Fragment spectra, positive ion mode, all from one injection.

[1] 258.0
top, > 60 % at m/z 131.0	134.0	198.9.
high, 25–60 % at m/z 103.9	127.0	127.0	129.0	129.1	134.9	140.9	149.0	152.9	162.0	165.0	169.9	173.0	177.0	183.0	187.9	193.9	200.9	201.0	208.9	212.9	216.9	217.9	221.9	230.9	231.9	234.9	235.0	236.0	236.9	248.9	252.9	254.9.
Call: Likely inorganic or metal-containing ion. Eluted at 66 s.

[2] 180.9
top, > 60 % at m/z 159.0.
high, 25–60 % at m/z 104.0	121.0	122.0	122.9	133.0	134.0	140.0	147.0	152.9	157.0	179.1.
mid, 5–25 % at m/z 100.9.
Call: Likely inorganic or metal-containing ion. Eluted at 145 s.

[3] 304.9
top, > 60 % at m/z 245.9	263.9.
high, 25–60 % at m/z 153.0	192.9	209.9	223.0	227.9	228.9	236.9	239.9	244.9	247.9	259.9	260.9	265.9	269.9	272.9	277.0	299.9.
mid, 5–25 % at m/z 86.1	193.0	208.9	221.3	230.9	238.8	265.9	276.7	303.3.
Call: Likely inorganic or metal-containing ion. Eluted at 148 s.

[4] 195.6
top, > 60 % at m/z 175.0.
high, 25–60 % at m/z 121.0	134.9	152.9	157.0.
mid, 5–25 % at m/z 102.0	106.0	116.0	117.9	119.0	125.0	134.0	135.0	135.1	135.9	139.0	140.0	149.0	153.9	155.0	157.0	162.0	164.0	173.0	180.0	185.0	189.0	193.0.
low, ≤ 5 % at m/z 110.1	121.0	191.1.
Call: Likely inorganic or metal-containing ion. Eluted at 225 s.

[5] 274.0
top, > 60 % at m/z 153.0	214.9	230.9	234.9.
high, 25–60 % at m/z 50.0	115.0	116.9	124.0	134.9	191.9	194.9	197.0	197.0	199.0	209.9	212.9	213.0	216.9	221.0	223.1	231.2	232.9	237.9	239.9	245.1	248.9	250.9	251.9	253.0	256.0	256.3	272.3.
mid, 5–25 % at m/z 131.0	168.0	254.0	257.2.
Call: Likely inorganic or metal-containing ion. Eluted at 106 s.

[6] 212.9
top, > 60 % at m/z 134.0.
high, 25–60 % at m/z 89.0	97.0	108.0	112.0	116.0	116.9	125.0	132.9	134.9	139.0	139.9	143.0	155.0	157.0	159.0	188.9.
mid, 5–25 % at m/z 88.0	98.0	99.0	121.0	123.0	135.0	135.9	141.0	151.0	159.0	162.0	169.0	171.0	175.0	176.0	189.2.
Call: Tentative composition C5H3NaO2PS2+. Eluted at 88 s.

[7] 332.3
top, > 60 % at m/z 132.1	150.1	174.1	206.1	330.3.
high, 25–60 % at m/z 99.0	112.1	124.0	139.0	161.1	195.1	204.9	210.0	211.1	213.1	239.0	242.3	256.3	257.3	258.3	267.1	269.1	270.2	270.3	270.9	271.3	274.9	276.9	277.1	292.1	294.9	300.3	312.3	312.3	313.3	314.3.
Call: Tentative composition C19H42NO3+. This spectrum alone may not be enough to confirm it. Eluted at 319 s.

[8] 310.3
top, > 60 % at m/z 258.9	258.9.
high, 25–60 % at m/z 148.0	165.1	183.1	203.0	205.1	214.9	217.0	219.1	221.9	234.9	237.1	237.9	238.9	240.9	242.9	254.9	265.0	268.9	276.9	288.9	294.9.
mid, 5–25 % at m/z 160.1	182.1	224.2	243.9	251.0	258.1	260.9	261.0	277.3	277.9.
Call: Tentative composition C17H37NNaO2+. Another ion of the same compound would help confirm this. Eluted at 297 s.

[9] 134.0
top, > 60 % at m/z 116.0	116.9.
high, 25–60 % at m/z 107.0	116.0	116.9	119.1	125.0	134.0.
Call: Likely inorganic or metal-containing ion. This scan alone may not settle the call. Eluted at 241 s.

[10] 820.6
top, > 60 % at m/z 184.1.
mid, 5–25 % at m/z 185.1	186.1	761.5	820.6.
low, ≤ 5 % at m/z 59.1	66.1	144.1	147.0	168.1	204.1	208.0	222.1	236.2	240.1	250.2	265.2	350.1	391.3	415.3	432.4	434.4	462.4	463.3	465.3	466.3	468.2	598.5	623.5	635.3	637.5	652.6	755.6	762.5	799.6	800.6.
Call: C47H83NO8P+; most likely C47H82NO8P as [M+H]+. No structure assigned. Eluted at 494 s.

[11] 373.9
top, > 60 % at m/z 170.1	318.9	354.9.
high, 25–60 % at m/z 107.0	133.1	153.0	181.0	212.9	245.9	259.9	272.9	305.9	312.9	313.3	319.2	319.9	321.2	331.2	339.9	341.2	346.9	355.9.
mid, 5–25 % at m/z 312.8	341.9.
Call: Likely inorganic or metal-containing ion. Eluted at 105 s.

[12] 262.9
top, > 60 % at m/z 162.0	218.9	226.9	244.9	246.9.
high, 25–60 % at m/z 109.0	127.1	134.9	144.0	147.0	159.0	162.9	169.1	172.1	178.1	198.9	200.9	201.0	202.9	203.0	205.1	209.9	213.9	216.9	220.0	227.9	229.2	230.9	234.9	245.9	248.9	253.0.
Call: Likely inorganic or metal-containing ion. Eluted at 156 s.

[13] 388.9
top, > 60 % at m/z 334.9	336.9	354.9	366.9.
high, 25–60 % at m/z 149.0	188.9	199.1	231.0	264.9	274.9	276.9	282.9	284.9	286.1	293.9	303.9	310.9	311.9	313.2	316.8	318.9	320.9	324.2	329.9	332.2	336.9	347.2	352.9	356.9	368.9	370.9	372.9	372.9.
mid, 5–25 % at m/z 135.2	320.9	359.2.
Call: Likely inorganic or metal-containing ion. Eluted at 110 s.

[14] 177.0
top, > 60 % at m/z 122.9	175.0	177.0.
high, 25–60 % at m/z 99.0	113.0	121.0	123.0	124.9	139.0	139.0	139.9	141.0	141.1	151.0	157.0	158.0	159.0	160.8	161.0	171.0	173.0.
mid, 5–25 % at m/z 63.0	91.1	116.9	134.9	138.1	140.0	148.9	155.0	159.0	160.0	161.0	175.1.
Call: Likely inorganic or metal-containing ion. Eluted at 67 s.

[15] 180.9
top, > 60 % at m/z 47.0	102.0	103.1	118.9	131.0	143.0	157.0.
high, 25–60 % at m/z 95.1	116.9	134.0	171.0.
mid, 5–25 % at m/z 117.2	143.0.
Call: Likely inorganic or metal-containing ion. Eluted at 113 s.

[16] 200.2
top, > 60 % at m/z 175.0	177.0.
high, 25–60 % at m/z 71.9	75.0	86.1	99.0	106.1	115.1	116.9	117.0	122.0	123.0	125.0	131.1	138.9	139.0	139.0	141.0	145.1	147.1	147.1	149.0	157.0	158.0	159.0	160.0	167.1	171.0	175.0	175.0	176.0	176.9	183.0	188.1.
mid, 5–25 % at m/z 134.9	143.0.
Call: Tentative composition C12H26NO+. Eluted at 363 s.

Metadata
Organism listed for the study: Bryozoan and Tunicates
Acquired on: maXis
Preparation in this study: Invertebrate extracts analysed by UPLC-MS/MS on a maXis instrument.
Study design: Extracts of bryozoan and tunicate invertebrates from a reef were profiled by UPLC-MS/MS for molecular networking.
Material: invertebrate extract (bryozoan or tunicate)
Method: UPLC-MS/MS, maXis
Title: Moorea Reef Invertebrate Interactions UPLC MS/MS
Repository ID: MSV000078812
